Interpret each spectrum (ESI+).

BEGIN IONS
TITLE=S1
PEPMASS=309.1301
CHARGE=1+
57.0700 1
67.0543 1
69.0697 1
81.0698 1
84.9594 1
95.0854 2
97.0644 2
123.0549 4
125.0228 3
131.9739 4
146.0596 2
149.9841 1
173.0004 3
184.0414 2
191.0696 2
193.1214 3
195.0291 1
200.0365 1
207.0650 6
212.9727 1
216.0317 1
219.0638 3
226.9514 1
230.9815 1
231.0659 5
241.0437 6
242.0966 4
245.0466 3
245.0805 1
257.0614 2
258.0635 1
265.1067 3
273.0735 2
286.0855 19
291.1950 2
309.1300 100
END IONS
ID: The ion is C14H22NaO6+. A better scan would help confirm this. Retention 137 s.

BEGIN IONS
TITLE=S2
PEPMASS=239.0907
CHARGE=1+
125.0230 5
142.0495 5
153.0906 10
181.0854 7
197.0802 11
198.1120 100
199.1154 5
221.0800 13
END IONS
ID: Likely formula C12H14O5 ([M+H]+, ion C12H15O5+). Some main peaks are unassigned, so the spectrum may be mixed. Retention 141 s.

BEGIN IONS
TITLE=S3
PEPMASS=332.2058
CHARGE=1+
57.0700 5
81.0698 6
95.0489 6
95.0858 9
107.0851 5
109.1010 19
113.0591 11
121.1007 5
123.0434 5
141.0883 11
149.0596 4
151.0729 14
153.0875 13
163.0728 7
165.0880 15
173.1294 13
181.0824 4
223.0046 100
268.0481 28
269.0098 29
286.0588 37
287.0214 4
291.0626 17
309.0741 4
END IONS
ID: Ion formula probably C16H30NO6+. A better scan would help confirm this. Some main peaks are unassigned, so the spectrum may be mixed. Retention 137 s.

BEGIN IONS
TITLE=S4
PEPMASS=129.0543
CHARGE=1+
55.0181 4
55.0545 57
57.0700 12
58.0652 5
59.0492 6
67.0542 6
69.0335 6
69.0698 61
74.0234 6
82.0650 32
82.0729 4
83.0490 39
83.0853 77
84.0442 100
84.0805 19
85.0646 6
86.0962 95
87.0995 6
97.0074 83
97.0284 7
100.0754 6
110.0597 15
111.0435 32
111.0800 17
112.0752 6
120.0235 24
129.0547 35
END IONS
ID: Neutral losses: H2O to 111.0435, CH2O2 to 83.0490, C2H2O3 to 55.0545. Fragments with one fitting formula: 111.0435 C6H7O2+, 97.0284 C5H5O2+, 85.0646 C5H9O+, 84.0442 C4H6NO+, 83.0490 C5H7O+, 74.0234 C2H4NO2+, 69.0698 C5H9+, 69.0335 C4H5O+, 67.0542 C5H7+, 59.0492 C3H7O+, 57.0700 C4H9+, 55.0545 C4H7+. Retention 133 s.

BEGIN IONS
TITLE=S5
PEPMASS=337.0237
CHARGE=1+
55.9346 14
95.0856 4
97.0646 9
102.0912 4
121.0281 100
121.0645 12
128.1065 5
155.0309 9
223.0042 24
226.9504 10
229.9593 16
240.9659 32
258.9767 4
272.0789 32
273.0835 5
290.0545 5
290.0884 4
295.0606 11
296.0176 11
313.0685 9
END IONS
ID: Likely calcium adduct ion: CaC10H16NO7Cl+. Confidence 0.57. Retention 136 s.

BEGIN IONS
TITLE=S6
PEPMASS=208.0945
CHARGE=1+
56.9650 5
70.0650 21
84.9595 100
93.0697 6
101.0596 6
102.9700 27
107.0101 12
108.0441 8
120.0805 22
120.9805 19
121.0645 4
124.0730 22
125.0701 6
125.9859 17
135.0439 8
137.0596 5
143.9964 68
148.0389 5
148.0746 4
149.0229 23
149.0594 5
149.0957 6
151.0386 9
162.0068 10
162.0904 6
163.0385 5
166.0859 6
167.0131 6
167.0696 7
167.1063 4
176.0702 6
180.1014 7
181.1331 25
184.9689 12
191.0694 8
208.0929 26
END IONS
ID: Ion formula probably C9H15NNaO3+. Another ion of the same compound would help confirm this. Some main peaks are unassigned, so the spectrum may be mixed. Retention 139 s.

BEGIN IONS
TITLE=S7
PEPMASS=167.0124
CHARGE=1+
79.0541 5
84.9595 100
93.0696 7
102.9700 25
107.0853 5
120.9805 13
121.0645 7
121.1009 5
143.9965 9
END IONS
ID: Likely inorganic or metal-containing ion. Confidence 0.80. Retention 133 s.

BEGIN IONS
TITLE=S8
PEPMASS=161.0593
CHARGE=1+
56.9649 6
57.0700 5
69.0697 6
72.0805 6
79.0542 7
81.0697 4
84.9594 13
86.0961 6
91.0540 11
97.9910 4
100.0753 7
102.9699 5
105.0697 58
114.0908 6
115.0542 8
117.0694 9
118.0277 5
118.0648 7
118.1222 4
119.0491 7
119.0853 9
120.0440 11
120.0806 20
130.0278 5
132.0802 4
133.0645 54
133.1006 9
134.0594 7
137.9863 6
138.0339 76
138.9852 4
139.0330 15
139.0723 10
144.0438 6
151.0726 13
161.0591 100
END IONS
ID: Neutral losses: CO to 133.0645, CO2 to 117.0694, CH2O2 to 115.0542. Fragments with one fitting formula: 117.0694 C9H9+, 115.0542 C9H7+, 114.0908 C6H12NO+, 105.0697 C8H9+, 100.0753 C5H10NO+, 91.0540 C7H7+, 86.0961 C5H12N+, 81.0697 C6H9+, 79.0542 C6H7+, 72.0805 C4H10N+, 57.0700 C4H9+. Retention 139 s.

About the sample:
Sample origin: Alternaria
Acquired on: Q Exactive
Sample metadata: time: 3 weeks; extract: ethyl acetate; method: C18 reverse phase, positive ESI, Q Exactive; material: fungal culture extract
Project: Chemical and Genetic Fungal Diversity
Tags: LCMS, ALTERNARIA
MassIVE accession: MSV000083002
